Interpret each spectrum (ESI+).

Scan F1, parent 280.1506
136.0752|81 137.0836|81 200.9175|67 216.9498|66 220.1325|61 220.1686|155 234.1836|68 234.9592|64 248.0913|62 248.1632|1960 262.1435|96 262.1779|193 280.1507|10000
The ion is C13H23NNaO4+. Another ion of the same compound would help confirm this. Elutes at 5.6 min.

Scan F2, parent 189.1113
55.0543|1042(C4H7+ (C5H10O4 lost)) 69.0696|1423(C5H9+ (C4H8O4 lost)) 83.0851|10000(C6H11+ (C3H6O4 lost)) 93.0694|567(C7H9+ (C2H8O4 lost)) 95.0849|482(C7H11+ (C2H6O4 lost)) 105.0694|421(C8H9+ (CH8O4 lost)) 111.0798|5859(C7H11O+ (C2H6O3 lost)) 119.0850|533 121.0644|399 125.0956|378 129.0902|622(C7H13O2+ (C2H4O2 lost)) 131.0849|335 133.1007|466 139.0747|2197(C8H11O2+ (CH6O2 lost)) 143.0847|357 143.1060|900(C8H15O2+ (CH2O2 lost)) 145.1006|454 147.0796|471 147.1161|486 157.0851|2260(C8H13O3+ (CH4O lost)) 161.0951|576 161.1318|572 165.9810|367 171.1156|877 189.1101|2698(precursor)
Tentatively Suberic acid monomethyl ester, COC(=O)CCCCCCC(=O)O or a related isomer (C9H16O4, [M+H]+). Elutes at 5.7 min.
Chance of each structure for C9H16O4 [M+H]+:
- 0.34 Suberic acid monomethyl ester, COC(=O)CCCCCCC(=O)O
- 0.10 Azelaic acid, O=C(O)CCCCCCCC(=O)O
- 0.56 not listed

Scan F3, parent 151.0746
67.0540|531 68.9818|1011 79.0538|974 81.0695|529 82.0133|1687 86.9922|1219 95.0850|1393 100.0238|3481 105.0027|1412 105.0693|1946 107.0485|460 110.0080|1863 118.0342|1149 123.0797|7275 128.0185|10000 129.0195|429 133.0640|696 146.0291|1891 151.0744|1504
The ion is C9H11O2+. Much of the strong signal is not assigned to this ion. Elutes at 5.7 min.

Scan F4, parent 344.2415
60.0443|8380 71.0489|1541(C4H7O+) 83.0487|2017(C5H7O+) 89.0593|5461 93.0695|1680(C7H9+) 95.0488|1555(C6H7O+) 99.0435|3424(C5H7O2+) 100.0752|1826 107.0848|1913(C8H11+) 109.0640|1665(C7H9O+) 119.0849|1452(C9H11+) 121.1005|1474(C9H13+) 125.0950|2364(C8H13O+) 127.0746|10000(C7H11O2+) 133.0851|2249 133.1004|1641(C10H13+) 137.0955|1928(C9H13O+) 153.0902|2376(C9H13O2+ (C9H21NO3 lost)) 161.0721|2219 195.1367|1747(C12H19O2+ (C6H15NO3 lost)) 213.1466|1641(C12H21O3+ (C6H13NO2 lost)) 245.1204|1655 281.1727|1941(C16H25O4+ (C2H9NO lost)) 291.1938|4369(C18H27O3+ (2 H2O + NH3 lost)) 306.2156|6066 309.1675|2461 309.2045|1619(C18H29O4+ (H2O + NH3 lost)) 326.2082|2232
Ion formula probably C18H34NO5+. Elutes at 5.7 min.

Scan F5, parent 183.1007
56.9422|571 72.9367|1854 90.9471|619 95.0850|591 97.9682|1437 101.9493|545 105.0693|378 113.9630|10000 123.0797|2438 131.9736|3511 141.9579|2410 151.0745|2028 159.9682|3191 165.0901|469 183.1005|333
Reads as inorganic or metal-containing ion. Elutes at 5.7 min.

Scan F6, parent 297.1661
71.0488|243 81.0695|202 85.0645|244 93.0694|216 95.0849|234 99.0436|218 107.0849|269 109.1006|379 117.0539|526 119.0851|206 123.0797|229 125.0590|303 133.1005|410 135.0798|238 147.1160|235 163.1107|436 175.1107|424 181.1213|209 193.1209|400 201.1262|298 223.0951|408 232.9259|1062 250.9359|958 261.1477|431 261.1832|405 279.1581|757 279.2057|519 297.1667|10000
Low-mass fragments fit 147.1160 C11H15+, 133.1005 C10H13+, 119.0851 C9H11+, 117.0539 C5H9O3+, 109.1006 C8H13+, 107.0849 C8H11+, 99.0436 C5H7O2+, 95.0849 C7H11+, 93.0694 C7H9+, 85.0645 C5H9O+, 81.0695 C6H9+, 71.0488 C4H7O+. Formula: undetermined. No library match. Elutes at 5.7 min.

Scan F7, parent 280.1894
73.9086|100 84.9591|103 101.0590|149(C5H9O2+ (C11H17NO lost)) 216.0649|255 216.9491|197 220.1331|51 220.1684|135(C14H22NO+ (C2H4O2 lost)) 234.1842|354(C15H24NO+ (CH2O2 lost)) 234.9594|268 248.0909|172 248.1259|213 248.1633|1062(C15H22NO2+ (CH4O lost)) 262.1436|223 262.1786|1334(C16H24NO2+ (H2O lost)) 280.1891|10000(precursor)
Ion C16H26NO3+, likely [M+H]+ of C16H25NO3; structure open. Elutes at 5.7 min.

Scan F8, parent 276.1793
81.0696|1028(C6H9+ (C7H17NO5 lost)) 86.0959|1051 97.0645|975(C6H9O+ (C7H17NO4 lost)) 107.0485|2219(C7H7O+ (C6H19NO4 lost)) 107.0849|1185(C8H11+ (C5H15NO5 lost)) 131.0848|2141(C10H11+ (C3H15NO5 lost)) 134.0954|1131 136.0383|1045 145.1006|2255(C11H13+ (C2H13NO5 lost)) 149.0954|3824(C10H13O+ (C3H13NO4 lost)) 163.1107|2395(C11H15O+ (C2H11NO4 lost)) 167.0694|2148 167.1063|997(C10H15O2+ (C3H11NO3 lost)) 173.0954|3085(C12H13O+ (CH13NO4 lost)) 177.1264|1135(C12H17O+ (CH9NO4 lost)) 191.1056|7804(C12H15O2+ (CH11NO3 lost)) 195.1370|2065(C12H19O2+ (CH7NO3 lost)) 205.1208|3216(C13H17O2+ (H9NO3 lost)) 209.1164|2905(C12H17O3+ (CH9NO2 lost)) 213.1478|1182(C12H21O3+ (CH5NO2 lost)) 216.1005|1103 218.1530|1304 223.1316|10000(C13H19O3+ (2 H2O + NH3 lost)) 224.9260|1138 227.1270|2276(C12H19O4+ (CH7NO lost)) 241.1420|8031(C13H21O4+ (H2O + NH3 lost)) 258.1479|2573 258.1840|3842
Ion C13H26NO5+, likely [M+NH4]+ of C13H22O5; structure open. Elutes at 5.7 min.

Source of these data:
Source given for the study: environmental samples
Preparation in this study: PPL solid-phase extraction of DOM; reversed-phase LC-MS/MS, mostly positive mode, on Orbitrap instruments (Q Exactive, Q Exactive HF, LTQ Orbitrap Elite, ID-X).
Sample: extract: PPL solid-phase extraction; method: laboratory 30; material: algae extract
Project: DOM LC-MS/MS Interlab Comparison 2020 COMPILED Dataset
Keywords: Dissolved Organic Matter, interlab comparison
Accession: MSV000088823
